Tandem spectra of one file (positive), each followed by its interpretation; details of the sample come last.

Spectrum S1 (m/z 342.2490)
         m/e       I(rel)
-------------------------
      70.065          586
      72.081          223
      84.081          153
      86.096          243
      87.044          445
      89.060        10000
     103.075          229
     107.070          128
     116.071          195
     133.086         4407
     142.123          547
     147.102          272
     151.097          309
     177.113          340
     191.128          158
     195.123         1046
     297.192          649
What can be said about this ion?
C15H36NO7+; most likely C15H32O7 as [M+NH4]+. No structure assigned. (p = 0.77). RT 3.2 min.
Peak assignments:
- 87.044 C4H7O2+
- 89.060 C4H9O2+
- 195.123 C8H19O5+
- 297.192 C13H29O7+

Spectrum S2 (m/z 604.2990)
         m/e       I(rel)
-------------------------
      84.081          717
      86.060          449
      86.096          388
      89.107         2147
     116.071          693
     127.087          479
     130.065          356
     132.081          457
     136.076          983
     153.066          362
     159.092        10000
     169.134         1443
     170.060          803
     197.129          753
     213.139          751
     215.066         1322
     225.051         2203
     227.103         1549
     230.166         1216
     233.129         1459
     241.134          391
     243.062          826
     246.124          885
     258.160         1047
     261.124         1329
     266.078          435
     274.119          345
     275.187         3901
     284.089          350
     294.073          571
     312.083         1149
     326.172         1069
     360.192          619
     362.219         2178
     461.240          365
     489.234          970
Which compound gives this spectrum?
[M+H]+ of C29H41N5O9; a weak lead is beta-casochemotide-1, CC(C)C(NC(=O)C1CCCN1C(=O)C(N)Cc1ccc(O)cc1)C(=O)NC(CCC(=O)O)C(=O)N1CCCC1C(=O)O or something close to it. (p = 0.50). RT 3.2 min.
Peak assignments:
- 84.081 C5H10N+
- 86.060 C4H8NO+
- 89.107 C4H13N2+
- 116.071 C5H10NO2+
- 127.087 C6H11N2O+
- 132.081 C9H10N+
- 136.076 C8H10NO+
- 159.092 C10H11N2+
- 169.134 C9H17N2O+
- 170.060 C11H8NO+
- 197.129 C10H17N2O2+
- 213.139 C14H17N2+
- 215.066 C8H11N2O5+
- 225.051 C9H9N2O5+
- 227.103 C10H15N2O4+
- 230.166 C14H20N3+
- 233.129 C13H17N2O2+
- 243.062 C9H11N2O6+
- 246.124 C13H16N3O2+
- 258.160 C15H20N3O+
- 261.124 C14H17N2O3+
- 266.078 C11H12N3O5+
- 275.187 C15H23N4O+
- 294.073 C12H12N3O6+
- 312.083 C12H14N3O7+
- 326.172 C15H24N3O5+
- 360.192 C19H26N3O4+
- 489.234 C24H33N4O7+

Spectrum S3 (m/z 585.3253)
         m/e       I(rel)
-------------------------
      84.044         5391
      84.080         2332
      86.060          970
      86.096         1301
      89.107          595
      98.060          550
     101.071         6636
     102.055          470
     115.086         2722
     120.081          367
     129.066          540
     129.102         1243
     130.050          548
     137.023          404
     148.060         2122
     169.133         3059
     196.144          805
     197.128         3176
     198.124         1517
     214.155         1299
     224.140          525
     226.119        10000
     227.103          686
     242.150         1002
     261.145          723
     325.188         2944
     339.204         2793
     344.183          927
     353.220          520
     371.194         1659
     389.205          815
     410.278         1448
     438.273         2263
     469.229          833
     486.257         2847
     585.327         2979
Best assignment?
[M+H]+ of C26H44N6O9; a weak lead is CC(C)CC(NC(=O)C(CCC(N)=O)NC(=O)C1CCCN1C(=O)C(N)C(C)C)C(=O)NC(CCC(=O)O)C(=O)O or something close to it. Class: Polypeptides. (p = 0.52). RT 3.2 min.
Peak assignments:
- 84.044 C4H6NO+
- 84.080 C5H10N+
- 86.060 C4H8NO+
- 86.096 C5H12N+
- 89.107 C4H13N2+
- 98.060 C5H8NO+
- 101.071 C4H9N2O+
- 102.055 C4H8NO2+
- 115.086 C5H11N2O+
- 129.066 C5H9N2O2+
- 129.102 C6H13N2O+
- 130.050 C5H8NO3+
- 137.023 C7H5O3+
- 148.060 C5H10NO4+
- 169.133 C9H17N2O+
- 196.144 C10H18N3O+
- 197.128 C10H17N2O2+
- 198.124 C9H16N3O2+
- 214.155 C10H20N3O2+
- 224.140 C11H18N3O2+
- 226.119 C10H16N3O3+
- 227.103 C10H15N2O4+
- 242.150 C11H20N3O3+
- 261.145 C11H21N2O5+
- 325.188 C15H25N4O4+
- 339.204 C16H27N4O4+
- 344.183 C15H26N3O6+
- 371.194 C16H27N4O6+
- 469.229 C21H33N4O8+
- 486.257 C21H36N5O8+
- 585.327 C26H45N6O9+ (precursor)
Possible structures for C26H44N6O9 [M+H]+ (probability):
- CC(C)CC(NC(=O)C(CCC(N)=O)NC(=O)C1CCCN1C(=O)C(N)C(C)C)C(=O)NC(CCC(=O)O)C(=O)O (0.13)
- not listed (0.87)

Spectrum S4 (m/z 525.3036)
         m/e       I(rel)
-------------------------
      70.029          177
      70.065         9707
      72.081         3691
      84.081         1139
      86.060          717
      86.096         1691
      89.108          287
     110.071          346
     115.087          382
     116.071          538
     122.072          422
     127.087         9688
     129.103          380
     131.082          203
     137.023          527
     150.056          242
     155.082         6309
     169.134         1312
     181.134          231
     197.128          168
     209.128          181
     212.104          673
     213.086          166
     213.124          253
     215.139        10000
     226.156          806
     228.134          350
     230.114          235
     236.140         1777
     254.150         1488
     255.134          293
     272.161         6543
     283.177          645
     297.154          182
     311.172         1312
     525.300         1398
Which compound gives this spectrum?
Ion formula probably C24H41N6O7+. (p = 0.72). RT 3.2 min.
Peak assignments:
- 70.065 C4H8N+
- 72.081 C4H10N+
- 84.081 C5H10N+
- 86.060 C4H8NO+
- 86.096 C5H12N+
- 116.071 C5H10NO2+
- 122.072 C6H8N3+
- 127.087 C6H11N2O+
- 137.023 C7H5O3+
- 155.082 C7H11N2O2+
- 169.134 C9H17N2O+
- 212.104 C9H14N3O3+
- 215.139 C10H19N2O3+
- 226.156 C11H20N3O2+
- 236.140 C12H18N3O2+
- 254.150 C12H20N3O3+
- 272.161 C12H22N3O4+
- 283.177 C13H23N4O3+
- 311.172 C14H23N4O4+
- 525.300 C24H41N6O7+ (precursor)

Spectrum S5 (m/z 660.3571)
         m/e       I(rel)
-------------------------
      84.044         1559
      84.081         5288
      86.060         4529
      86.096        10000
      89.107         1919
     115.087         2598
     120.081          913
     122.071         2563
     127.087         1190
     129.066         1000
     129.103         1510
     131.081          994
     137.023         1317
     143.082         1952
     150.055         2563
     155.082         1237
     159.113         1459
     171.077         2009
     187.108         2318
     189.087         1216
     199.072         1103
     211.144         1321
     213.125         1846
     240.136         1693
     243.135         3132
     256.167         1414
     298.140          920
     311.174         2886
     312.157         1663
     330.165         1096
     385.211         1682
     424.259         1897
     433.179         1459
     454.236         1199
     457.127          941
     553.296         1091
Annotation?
C28H50N7O11+; most likely C28H49N7O11 as [M+H]+. No structure assigned. This scan alone may not settle the call. (p = 0.70). RT 3.2 min.
Peak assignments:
- 84.044 C4H6NO+
- 84.081 C5H10N+
- 86.060 C4H8NO+
- 86.096 C5H12N+
- 89.107 C4H13N2+
- 115.087 C5H11N2O+
- 120.081 C8H10N+
- 122.071 C6H8N3+
- 127.087 C6H11N2O+
- 129.066 C5H9N2O2+
- 129.103 C6H13N2O+
- 131.081 C5H11N2O2+
- 137.023 C7H5O3+
- 143.082 C6H11N2O2+
- 150.055 C8H8NO2+
- 155.082 C7H11N2O2+
- 159.113 C7H15N2O2+
- 171.077 C7H11N2O3+
- 187.108 C8H15N2O3+
- 189.087 C7H13N2O4+
- 199.072 C8H11N2O4+
- 211.144 C11H19N2O2+
- 240.136 C13H20O4+•
- 312.157 C15H18N7O+
- 385.211 C19H31NO7+•
- 424.259 C25H34N3O3+
- 433.179 C16H27N5O9+•
- 553.296 C25H41N6O8+

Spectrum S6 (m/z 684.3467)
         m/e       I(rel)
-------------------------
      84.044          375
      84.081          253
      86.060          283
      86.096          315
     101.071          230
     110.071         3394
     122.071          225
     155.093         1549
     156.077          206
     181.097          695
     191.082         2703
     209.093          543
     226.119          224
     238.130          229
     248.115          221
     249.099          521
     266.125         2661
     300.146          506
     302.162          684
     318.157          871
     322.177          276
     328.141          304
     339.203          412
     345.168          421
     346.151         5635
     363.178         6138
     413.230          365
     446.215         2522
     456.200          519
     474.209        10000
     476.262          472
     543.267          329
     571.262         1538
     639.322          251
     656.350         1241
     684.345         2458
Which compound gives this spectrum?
Ion formula probably C32H46N9O8+. (p = 0.64). RT 3.3 min.
Peak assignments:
- 110.071 C5H8N3+
- 155.093 C6H11N4O+
- 181.097 C9H13N2O2+
- 191.082 C10H11N2O2+
- 209.093 C10H13N2O3+
- 249.099 C11H13N4O3+
- 266.125 C11H16N5O3+
- 300.146 C15H18N5O2+
- 302.162 C15H20N5O2+
- 318.157 C15H20N5O3+
- 345.168 C16H21N6O3+
- 446.215 C20H28N7O5+
- 474.209 C21H28N7O6+
- 476.262 C22H34N7O5+
- 571.262 C26H35N8O7+
- 656.350 C31H46N9O7+
- 684.345 C32H46N9O8+ (precursor)

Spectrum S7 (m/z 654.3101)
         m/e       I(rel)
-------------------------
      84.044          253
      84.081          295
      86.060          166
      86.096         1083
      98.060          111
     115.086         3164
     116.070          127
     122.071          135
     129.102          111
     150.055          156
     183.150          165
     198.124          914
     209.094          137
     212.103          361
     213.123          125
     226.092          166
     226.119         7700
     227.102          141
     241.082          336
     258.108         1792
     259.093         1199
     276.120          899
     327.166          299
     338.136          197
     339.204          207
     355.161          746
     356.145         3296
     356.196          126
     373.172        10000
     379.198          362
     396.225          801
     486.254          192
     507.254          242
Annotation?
C28H44N7O11+; most likely C28H43N7O11 as [M+H]+. No structure assigned. Class: Polypeptides. (p = 0.84). RT 3.3 min.
Peak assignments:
- 86.096 C5H12N+
- 115.086 C5H11N2O+
- 198.124 C9H16N3O2+
- 226.119 C10H16N3O3+
- 258.108 C10H16N3O5+
- 259.093 C10H15N2O6+
- 396.225 C18H30N5O5+

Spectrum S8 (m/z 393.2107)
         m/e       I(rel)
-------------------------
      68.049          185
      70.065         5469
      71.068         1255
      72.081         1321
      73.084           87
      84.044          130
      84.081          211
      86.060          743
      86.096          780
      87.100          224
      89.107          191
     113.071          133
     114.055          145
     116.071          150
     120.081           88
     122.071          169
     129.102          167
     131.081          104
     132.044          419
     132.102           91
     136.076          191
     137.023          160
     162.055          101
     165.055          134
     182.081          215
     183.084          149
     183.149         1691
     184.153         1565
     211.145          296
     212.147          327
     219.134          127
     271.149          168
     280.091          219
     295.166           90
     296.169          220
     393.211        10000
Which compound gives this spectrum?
By mass alone: 86.096 C5H12N+, 86.060 C4H8NO+, 72.081 C4H10N+, 70.065 C4H8N+. Possible markers: 70.065 (proline immonium). RT 3.3 min.

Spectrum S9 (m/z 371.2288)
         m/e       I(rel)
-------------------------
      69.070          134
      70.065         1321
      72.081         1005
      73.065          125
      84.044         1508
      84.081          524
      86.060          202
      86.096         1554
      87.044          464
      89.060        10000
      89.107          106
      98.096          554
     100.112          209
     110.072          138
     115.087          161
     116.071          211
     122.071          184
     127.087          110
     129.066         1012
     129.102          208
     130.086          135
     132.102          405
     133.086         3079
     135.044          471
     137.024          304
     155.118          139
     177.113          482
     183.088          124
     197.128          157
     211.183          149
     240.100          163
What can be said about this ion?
By mass alone: 129.066 C5H9N2O2+, 98.096 C6H12N+, 89.060 C4H9O2+, 86.096 C5H12N+, 84.081 C5H10N+, 84.044 C4H6NO+, 72.081 C4H10N+, 70.065 C4H8N+. Possible markers: 89.060 (polyethylene glycol unit), 86.096 (leucine or isoleucine immonium), 84.044 (glutamate or glutamine fragment). RT 3.3 min.

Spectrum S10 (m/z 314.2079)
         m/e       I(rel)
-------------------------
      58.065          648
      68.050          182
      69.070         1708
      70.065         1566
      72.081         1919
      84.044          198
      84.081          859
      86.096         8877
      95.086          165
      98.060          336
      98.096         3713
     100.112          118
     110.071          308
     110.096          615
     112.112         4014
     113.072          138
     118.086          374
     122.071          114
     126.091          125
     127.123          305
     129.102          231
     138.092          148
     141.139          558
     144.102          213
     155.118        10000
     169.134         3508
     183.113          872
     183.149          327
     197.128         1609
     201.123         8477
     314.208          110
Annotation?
C15H28N3O4+; most likely C15H27N3O4 as [M+H]+. No structure assigned. Class: Carboxylic acids and derivatives. (p = 0.76). RT 3.3 min.
Peak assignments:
- 58.065 C3H8N+
- 69.070 C5H9+
- 70.065 C4H8N+
- 72.081 C4H10N+
- 84.081 C5H10N+
- 86.096 C5H12N+
- 98.096 C6H12N+
- 110.096 C7H12N+
- 112.112 C7H14N+
- 141.139 C8H17N2+
- 155.118 C8H15N2O+
- 169.134 C9H17N2O+
- 183.113 C9H15N2O2+
- 197.128 C10H17N2O2+
- 201.123 C9H17N2O3+
- 314.208 C15H28N3O4+ (precursor)

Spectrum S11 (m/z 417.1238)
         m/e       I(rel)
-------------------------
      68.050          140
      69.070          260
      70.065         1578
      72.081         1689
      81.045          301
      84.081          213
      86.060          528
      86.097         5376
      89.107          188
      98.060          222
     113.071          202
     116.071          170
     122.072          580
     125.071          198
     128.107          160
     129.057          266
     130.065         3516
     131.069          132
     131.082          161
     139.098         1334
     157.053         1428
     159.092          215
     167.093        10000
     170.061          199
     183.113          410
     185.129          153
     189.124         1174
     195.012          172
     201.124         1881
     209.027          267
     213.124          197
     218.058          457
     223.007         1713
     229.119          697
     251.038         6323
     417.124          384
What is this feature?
Ranked ion formulas (unconfirmed): C19H21N4O5S+ 0.65. The first would be C19H20N4O5S as [M+H]+. If C19H21N4O5S+: assigned ions: 183.113 C9H15N2O2+, 167.093 C7H11N4O+, 139.098 C6H11N4+, 130.065 C9H8N+, 122.072 C6H8N3+, 86.097 C5H12N+, 86.060 C4H8NO+, 72.081 C4H10N+, 70.065 C4H8N+. RT 3.3 min.

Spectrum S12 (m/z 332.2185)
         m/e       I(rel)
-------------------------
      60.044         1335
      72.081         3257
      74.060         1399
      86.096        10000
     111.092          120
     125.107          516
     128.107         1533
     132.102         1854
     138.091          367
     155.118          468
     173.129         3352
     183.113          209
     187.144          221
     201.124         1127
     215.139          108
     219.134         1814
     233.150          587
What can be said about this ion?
[M+H]+ of C15H29N3O5; a weak lead is Leu-Ser-Ile, CCC(C)C(NC(=O)C(CO)NC(=O)C(N)CC(C)C)C(=O)O or something close to it. (p = 0.51). RT 3.3 min.
Peak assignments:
- 60.044 C2H6NO+
- 72.081 C4H10N+
- 74.060 C3H8NO+
- 86.096 C5H12N+
- 125.107 C7H13N2+
- 128.107 C7H14NO+
- 132.102 C6H14NO2+
- 155.118 C8H15N2O+
- 173.129 C8H17N2O2+
- 201.124 C9H17N2O3+
- 219.134 C9H19N2O4+
- 233.150 C10H21N2O4+
Possible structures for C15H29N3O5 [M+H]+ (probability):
- Ile-Ser-Ile, CCC(C)C(N)C(=O)NC(CO)C(=O)NC(C(=O)O)C(C)CC (0.11)
- Leu-Ser-Leu, CC(C)CC(N)C(=O)NC(CO)C(=O)NC(CC(C)C)C(=O)O (0.06)
- Ile-Ser-Leu, CCC(C)C(N)C(=O)NC(CO)C(=O)NC(CC(C)C)C(=O)O (0.04)
- Leu-Ser-Ile, CCC(C)C(NC(=O)C(CO)NC(=O)C(N)CC(C)C)C(=O)O (0.04)
- not listed (0.75)

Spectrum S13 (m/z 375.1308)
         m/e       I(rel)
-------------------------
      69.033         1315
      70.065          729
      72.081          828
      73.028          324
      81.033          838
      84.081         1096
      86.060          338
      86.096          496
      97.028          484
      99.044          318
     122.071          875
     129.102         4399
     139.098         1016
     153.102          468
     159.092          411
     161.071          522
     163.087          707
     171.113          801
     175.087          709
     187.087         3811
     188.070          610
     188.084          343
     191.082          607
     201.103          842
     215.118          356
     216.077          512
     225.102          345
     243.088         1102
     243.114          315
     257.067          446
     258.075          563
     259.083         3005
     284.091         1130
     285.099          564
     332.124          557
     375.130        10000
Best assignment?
C17H19N4O6+; most likely C17H18N4O6 as [M+H]+. No structure assigned. (p = 0.86). RT 3.4 min.
Peak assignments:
- 69.033 C4H5O+
- 70.065 C4H8N+
- 72.081 C4H10N+
- 73.028 C3H5O2+
- 81.033 C5H5O+
- 84.081 C5H10N+
- 86.060 C4H8NO+
- 86.096 C5H12N+
- 97.028 C5H5O2+
- 99.044 C5H7O2+
- 122.071 C6H8N3+
- 129.102 C6H13N2O+
- 139.098 C6H11N4+
- 153.102 C8H13N2O+
- 159.092 C10H11N2+
- 161.071 C9H9N2O+
- 163.087 C9H11N2O+
- 175.087 C10H11N2O+
- 187.087 C11H11N2O+
- 188.070 C11H10NO2+
- 191.082 C10H11N2O2+
- 201.103 C12H13N2O+
- 215.118 C13H15N2O+
- 216.077 C11H10N3O2+
- 225.102 C14H13N2O+
- 243.088 C12H11N4O2+
- 257.067 C12H9N4O3+
- 258.075 C12H10N4O3+•
- 259.083 C12H11N4O3+
- 284.091 C16H14NO4+
- 285.099 C14H13N4O3+
- 332.124 C16H18N3O5+
- 375.130 C17H19N4O6+ (precursor)

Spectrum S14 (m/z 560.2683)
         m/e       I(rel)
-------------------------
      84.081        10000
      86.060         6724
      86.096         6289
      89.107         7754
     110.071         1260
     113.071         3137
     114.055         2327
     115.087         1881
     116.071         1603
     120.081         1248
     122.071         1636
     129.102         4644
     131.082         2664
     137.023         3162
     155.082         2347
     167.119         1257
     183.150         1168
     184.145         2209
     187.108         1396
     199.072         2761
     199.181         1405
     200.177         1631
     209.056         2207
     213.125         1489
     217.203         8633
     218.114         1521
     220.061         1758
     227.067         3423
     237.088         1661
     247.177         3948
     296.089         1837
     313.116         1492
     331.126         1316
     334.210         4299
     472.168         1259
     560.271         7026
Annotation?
By mass alone: 167.119 C9H15N2O+, 155.082 C7H11N2O2+, 131.082 C5H11N2O2+, 129.102 C6H13N2O+, 122.071 C6H8N3+, 120.081 C8H10N+, 116.071 C5H10NO2+, 115.087 C5H11N2O+, 114.055 C5H8NO2+, 113.071 C5H9N2O+, 110.071 C5H8N3+, 89.107 C4H13N2+, 86.096 C5H12N+, 86.060 C4H8NO+, 84.081 C5H10N+. Possible markers: 86.096 (leucine or isoleucine immonium), 84.081 (lysine or pipecolate immonium). RT 3.4 min.

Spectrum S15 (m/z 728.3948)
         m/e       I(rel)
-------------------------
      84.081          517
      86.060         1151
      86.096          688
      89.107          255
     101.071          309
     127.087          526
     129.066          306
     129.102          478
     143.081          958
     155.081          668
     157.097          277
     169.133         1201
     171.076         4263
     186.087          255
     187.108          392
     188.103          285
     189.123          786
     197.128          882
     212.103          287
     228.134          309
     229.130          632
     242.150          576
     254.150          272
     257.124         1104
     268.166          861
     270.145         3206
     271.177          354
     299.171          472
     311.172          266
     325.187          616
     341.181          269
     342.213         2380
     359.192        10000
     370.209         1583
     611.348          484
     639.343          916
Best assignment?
C31H54N9O11+; most likely C31H53N9O11 as [M+H]+. No structure assigned. (p = 0.81). RT 3.5 min.
Peak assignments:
- 84.081 C5H10N+
- 86.060 C4H8NO+
- 86.096 C5H12N+
- 127.087 C6H11N2O+
- 129.102 C6H13N2O+
- 143.081 C6H11N2O2+
- 155.081 C7H11N2O2+
- 169.133 C9H17N2O+
- 171.076 C7H11N2O3+
- 189.123 C8H17N2O3+
- 197.128 C10H17N2O2+
- 229.130 C9H17N4O3+
- 242.150 C11H20N3O3+
- 257.124 C10H17N4O4+
- 268.166 C13H22N3O3+
- 270.145 C12H20N3O4+

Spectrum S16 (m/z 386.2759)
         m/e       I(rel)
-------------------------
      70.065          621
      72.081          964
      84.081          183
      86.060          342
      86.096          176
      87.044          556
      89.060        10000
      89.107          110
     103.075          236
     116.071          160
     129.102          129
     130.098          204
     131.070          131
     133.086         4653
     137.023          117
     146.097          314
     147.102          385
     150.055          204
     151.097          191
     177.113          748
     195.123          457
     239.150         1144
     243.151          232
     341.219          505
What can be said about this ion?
Ion formula probably C17H40NO8+. (p = 0.54). RT 3.5 min.
Peak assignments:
- 87.044 C4H7O2+
- 89.060 C4H9O2+
- 177.113 C8H17O4+
- 195.123 C8H19O5+
- 239.150 C10H23O6+
Possible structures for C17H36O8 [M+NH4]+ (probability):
- CC(C)OCCOCCOCCOCCOCCOCCOCCO (0.34)
- not listed (0.66)

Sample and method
Source: Burkholderia
MS platform: Orbitrap ID-X
This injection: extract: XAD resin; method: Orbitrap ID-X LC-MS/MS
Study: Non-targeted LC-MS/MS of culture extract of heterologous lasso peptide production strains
